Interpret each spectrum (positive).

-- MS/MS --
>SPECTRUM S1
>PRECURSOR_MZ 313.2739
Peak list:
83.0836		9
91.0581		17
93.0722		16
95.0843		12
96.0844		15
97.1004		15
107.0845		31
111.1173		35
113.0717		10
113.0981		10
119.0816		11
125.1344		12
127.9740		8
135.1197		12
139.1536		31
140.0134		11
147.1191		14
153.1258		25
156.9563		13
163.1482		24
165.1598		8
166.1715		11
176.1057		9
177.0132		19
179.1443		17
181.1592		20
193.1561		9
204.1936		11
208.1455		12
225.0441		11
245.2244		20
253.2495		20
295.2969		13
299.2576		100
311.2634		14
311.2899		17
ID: Ion formula C19H37O3+; adduct and structure open. Much of the strong signal is not assigned to this ion. Observed at 6.7 min.

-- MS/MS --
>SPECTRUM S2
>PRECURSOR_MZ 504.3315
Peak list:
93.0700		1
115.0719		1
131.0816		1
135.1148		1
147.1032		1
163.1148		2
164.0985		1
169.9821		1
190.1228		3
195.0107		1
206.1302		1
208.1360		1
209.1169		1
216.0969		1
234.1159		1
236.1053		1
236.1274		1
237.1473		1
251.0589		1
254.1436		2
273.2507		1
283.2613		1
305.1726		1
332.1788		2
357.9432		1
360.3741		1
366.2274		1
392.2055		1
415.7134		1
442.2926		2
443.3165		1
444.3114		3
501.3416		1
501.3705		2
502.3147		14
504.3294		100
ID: Best ion formula, uncertain: C29H46NO6+. Observed at 6.8 min.

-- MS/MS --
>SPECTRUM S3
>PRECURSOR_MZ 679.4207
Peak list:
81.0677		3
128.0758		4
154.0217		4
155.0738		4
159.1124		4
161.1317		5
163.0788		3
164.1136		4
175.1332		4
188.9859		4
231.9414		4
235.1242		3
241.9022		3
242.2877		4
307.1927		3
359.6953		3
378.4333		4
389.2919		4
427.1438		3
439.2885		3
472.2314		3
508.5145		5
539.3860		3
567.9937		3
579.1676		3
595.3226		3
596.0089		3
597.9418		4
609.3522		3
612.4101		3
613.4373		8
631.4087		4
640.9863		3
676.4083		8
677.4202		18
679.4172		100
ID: Best ion formula, uncertain: C39H60NaO8+. This ion alone may not settle the call. Observed at 6.6 min.

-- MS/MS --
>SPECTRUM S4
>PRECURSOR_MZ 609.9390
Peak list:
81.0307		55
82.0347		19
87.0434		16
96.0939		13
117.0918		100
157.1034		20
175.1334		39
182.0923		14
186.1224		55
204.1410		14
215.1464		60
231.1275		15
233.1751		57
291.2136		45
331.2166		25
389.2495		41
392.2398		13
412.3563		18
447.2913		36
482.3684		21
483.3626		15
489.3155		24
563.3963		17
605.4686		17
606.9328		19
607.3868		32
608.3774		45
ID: By mass alone: 117.0918 C6H13O2+, 87.0434 C4H7O2+. Observed at 6.7 min.

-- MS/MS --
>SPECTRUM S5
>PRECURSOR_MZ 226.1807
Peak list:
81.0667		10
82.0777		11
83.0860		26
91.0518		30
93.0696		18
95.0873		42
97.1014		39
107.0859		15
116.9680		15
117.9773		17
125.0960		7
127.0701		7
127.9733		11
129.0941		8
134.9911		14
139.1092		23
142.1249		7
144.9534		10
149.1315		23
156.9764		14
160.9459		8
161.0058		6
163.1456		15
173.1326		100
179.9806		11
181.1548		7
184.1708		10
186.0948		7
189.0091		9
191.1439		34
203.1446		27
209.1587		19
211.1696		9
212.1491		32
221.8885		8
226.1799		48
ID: Ion formula C13H24NO2+; adduct and structure open. Observed at 7.0 min.

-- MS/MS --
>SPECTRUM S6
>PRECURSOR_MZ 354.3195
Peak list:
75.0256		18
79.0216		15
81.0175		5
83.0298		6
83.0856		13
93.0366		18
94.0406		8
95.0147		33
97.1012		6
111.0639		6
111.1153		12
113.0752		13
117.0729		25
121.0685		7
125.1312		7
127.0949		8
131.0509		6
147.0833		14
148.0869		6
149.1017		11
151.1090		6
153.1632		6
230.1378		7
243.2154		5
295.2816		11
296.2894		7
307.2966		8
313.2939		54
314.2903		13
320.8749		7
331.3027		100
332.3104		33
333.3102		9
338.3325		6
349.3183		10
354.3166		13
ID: By mass alone: 153.1632 C11H21+, 97.1012 C7H13+, 83.0856 C6H11+. Observed at 6.7 min.

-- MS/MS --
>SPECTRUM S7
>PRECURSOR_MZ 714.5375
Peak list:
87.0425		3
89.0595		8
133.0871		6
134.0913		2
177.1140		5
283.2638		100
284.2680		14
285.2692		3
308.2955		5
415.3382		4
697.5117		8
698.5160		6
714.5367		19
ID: Tentatively CCCCCCCCCCCCCCCC(=O)OCCOCCOCCOCCOCCOCCOCCOCCOCCOCCO or a related isomer (C36H72O12, [M+NH4]+). Observed at 6.8 min.
Possible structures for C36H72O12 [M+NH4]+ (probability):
  0.41 CCCCCCCCCCCCCCCC(=O)OCCOCCOCCOCCOCCOCCOCCOCCOCCOCCO
  0.59 other
Peak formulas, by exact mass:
  714.5367 = C36H76NO12+ (precursor)
  697.5117 = C36H73O12+
  308.2955 = C20H38NO+
  283.2638 = C18H35O2+
  89.0595 = C4H9O2+

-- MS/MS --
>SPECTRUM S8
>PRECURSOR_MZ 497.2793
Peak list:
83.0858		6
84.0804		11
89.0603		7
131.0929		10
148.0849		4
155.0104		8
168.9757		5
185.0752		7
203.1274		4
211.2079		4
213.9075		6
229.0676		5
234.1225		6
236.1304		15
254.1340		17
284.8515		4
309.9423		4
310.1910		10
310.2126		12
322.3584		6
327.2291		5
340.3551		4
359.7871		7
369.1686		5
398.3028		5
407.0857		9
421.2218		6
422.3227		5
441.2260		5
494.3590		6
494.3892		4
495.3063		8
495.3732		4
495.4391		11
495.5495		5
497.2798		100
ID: By mass alone: 89.0603 C4H9O2+, 84.0804 C5H10N+, 83.0858 C6H11+. Commonly read as 89.0603 (polyethylene glycol unit), 84.0804 (lysine or pipecolate immonium), though other structures fit. Observed at 6.6 min.

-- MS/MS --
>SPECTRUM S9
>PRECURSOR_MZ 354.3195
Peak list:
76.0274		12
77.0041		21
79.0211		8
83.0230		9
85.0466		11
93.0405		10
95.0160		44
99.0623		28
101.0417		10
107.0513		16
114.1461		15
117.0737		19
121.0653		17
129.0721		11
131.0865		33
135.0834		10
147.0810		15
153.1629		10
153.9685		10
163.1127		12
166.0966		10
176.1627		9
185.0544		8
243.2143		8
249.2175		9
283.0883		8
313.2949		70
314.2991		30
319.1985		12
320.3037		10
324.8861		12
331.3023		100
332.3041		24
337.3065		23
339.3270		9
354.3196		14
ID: By mass alone: 153.1629 C11H21+, 131.0865 C10H11+, 121.0653 C8H9O+, 83.0230 C3H3N2O+. Observed at 6.8 min.

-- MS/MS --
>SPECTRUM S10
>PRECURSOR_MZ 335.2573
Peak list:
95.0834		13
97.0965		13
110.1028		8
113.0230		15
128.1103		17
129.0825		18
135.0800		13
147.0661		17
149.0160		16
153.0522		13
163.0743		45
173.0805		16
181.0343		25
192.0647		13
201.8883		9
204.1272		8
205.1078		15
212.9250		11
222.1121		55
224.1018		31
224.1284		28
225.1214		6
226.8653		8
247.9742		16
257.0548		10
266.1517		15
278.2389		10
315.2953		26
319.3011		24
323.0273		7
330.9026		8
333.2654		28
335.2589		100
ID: Best ion formula, uncertain: C21H35O3+. A better scan would help confirm this. Much of the strong signal is not assigned to this ion. Observed at 6.6 min.

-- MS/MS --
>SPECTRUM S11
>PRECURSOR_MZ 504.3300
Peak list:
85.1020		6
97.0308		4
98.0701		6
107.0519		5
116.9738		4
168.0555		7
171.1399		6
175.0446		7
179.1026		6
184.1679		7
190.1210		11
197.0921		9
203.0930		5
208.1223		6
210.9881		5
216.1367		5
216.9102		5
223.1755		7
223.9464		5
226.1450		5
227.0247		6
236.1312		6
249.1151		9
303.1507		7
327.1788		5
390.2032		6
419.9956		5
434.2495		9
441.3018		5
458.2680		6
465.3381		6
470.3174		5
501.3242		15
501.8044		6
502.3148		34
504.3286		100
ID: By mass alone: 85.1020 C6H13+. Observed at 6.7 min.

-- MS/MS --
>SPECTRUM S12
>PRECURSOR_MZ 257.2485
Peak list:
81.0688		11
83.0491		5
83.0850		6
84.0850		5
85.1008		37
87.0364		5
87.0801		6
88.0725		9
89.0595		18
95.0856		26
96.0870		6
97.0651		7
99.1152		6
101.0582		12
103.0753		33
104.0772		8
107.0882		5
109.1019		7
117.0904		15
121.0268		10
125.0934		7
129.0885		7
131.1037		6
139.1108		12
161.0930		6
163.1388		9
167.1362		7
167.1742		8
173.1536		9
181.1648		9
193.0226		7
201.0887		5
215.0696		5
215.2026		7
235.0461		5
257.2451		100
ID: Precursor loses C3H6 to 215.2026. Tentative formulas, best first: C16H33O2+, score 0.60. The first would be C16H32O2 as [M+H]+. Under C16H33O2+: fragment formulas: 173.1536 C10H21O2+, 139.1108 C9H15O+, 117.0904 C6H13O2+, 109.1019 C8H13+, 103.0753 C5H11O2+, 97.0651 C6H9O+, 95.0856 C7H11+, 87.0801 C5H11O+, 85.1008 C6H13+, 83.0850 C6H11+, 83.0491 C5H7O+, 81.0688 C6H9+. Observed at 6.9 min.

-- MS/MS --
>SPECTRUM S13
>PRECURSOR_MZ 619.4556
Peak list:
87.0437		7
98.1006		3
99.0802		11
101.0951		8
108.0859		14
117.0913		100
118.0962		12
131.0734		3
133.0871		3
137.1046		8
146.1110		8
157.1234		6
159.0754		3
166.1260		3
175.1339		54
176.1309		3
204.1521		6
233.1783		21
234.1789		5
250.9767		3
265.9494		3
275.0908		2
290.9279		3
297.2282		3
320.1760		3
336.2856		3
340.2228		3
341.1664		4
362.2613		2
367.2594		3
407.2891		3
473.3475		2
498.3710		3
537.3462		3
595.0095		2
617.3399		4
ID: By mass alone: 117.0913 C6H13O2+, 87.0437 C4H7O2+. Observed at 6.9 min.

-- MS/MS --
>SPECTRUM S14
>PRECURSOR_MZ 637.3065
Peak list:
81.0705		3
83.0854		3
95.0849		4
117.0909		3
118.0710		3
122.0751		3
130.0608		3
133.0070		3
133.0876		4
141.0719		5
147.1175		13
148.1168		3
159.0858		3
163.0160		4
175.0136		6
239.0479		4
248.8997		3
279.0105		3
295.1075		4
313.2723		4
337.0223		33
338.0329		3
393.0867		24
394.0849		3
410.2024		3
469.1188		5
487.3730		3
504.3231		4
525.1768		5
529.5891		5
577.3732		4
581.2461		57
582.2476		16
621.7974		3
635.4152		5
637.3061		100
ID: Best ion formula, uncertain: C33H51O8P2+. Observed at 6.7 min.
Possible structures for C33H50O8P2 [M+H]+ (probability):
  0.47 CC(C)(C)c1ccc(OP2(=O)OCC3(CO2)COP(=O)(Oc2ccc(C(C)(C)C)cc2C(C)(C)C)OC3)c(C(C)(C)C)c1
  0.53 other
Peak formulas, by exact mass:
  637.3061 = C33H51O8P2+ (precursor)
  581.2461 = C29H43O8P2+
  525.1768 = C25H35O8P2+
  469.1188 = C21H27O8P2+
  393.0867 = C15H23O8P2+
  313.2723 = C19H37O3+
  163.0160 = C5H8O4P+
  147.1175 = C11H15+
  117.0909 = C6H13O2+
  95.0849 = C7H11+
  83.0854 = C6H11+
  81.0705 = C6H9+

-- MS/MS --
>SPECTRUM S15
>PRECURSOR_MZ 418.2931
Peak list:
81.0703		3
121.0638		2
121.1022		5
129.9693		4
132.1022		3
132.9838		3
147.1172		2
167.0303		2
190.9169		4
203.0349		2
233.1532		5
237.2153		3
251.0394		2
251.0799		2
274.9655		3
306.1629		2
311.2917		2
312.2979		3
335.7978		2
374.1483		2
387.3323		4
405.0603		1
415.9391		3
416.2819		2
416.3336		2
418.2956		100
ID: By mass alone: 147.1172 C11H15+, 132.1022 C6H14NO2+, 121.1022 C9H13+, 81.0703 C6H9+. Observed at 6.7 min.

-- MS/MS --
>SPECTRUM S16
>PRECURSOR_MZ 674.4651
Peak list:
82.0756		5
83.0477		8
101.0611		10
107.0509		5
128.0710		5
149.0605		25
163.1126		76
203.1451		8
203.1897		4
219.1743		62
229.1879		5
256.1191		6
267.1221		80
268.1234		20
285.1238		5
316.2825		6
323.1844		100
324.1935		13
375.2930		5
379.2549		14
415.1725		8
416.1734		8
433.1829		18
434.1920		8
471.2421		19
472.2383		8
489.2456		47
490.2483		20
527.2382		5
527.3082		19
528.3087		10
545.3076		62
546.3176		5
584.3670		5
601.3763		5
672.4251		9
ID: Tentatively CC(C)(C)c1cc(CCC(=O)OCC(CO)(CO)COC(=O)CCc2cc(C(C)(C)C)c(O)c(C(C)(C)C)c2)cc(C(C)(C)C)c1O or a related isomer (C39H60O8, [M+NH4]+). Observed at 6.6 min.
Possible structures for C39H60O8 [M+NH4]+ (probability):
  0.43 CC(C)(C)c1cc(CCC(=O)OCC(CO)(CO)COC(=O)CCc2cc(C(C)(C)C)c(O)c(C(C)(C)C)c2)cc(C(C)(C)C)c1O
  0.57 other
Peak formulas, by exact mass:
  601.3763 = C35H53O8+
  545.3076 = C31H45O8+
  489.2456 = C27H37O8+
  433.1829 = C23H29O8+
  324.1935 = C18H28O5+•
  323.1844 = C18H27O5+
  316.2825 = C18H38NO3+
  267.1221 = C14H19O5+
  256.1191 = C12H18NO5+
  219.1743 = C15H23O+
  163.1126 = C11H15O+
  149.0605 = C9H9O2+

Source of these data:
Mass spectrometer: maXis
Study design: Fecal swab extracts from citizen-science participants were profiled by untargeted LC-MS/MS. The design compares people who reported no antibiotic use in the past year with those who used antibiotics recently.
Method: RP C18 LC-MS/MS positive, maXis qTOF
Run type: blank
Title: AMG 500 antibiotics 09222016
MassIVE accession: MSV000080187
